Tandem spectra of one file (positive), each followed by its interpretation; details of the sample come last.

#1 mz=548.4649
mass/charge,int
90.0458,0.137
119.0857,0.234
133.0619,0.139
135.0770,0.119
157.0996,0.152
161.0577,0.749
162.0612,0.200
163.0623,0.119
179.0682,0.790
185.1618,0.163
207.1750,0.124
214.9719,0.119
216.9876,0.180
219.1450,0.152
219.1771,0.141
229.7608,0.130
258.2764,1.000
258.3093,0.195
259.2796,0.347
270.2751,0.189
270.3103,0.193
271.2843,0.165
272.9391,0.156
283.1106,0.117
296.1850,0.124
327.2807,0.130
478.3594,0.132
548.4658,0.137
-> Tentative composition C34H62NO4+. This scan alone may not settle the call. Much of the strong signal is not assigned to this ion. Elutes at 438 s.

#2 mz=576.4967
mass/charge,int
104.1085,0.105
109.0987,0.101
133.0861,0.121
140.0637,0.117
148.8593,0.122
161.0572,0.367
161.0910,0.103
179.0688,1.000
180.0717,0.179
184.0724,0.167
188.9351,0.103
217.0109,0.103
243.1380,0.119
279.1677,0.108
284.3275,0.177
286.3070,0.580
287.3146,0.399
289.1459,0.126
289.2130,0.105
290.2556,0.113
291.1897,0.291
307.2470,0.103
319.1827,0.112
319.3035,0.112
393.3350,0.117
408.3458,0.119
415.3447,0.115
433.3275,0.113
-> By mass alone: 161.0910 C6H13N2O3+, 133.0861 C6H13O3+. Elutes at 439 s.

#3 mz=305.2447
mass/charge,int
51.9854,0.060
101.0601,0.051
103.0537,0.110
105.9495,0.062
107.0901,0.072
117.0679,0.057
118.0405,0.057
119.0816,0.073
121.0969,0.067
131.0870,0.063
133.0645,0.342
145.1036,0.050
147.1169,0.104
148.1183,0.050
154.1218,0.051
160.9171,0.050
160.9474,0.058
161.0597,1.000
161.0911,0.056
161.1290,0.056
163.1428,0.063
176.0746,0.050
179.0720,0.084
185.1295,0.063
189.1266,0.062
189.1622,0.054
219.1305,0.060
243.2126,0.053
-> By mass alone: 121.0969 C4H13N2O2+, 103.0537 C8H7+, 101.0601 C5H9O2+. Elutes at 443 s.

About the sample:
Study organism: Pseudomonas aeruginosa group
Instrument: maXis
Sample metadata: material: sputum (uncultured); health: cystic fibrosis
Dataset: WinCF pH Experiments
Tags: cystic fibrosis
